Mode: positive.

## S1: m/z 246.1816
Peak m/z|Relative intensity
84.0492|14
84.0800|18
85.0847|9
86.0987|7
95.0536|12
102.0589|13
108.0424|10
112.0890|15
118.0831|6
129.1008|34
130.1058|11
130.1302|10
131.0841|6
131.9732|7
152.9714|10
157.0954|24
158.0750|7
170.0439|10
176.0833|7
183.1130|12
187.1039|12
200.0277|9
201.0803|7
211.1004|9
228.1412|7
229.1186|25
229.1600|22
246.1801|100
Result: By mass alone: 84.0800 C5H10N+. Formula: undetermined. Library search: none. Retention time: 0.7 min.

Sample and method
Source: Homo sapiens
Mass spectrometer: maXis
Study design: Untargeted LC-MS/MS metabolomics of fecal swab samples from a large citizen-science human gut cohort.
Material: feces
Clinical group: healthy
Extract: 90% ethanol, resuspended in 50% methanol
Dataset: AmericanGut3K dataset
Tags: Fecal
Accession: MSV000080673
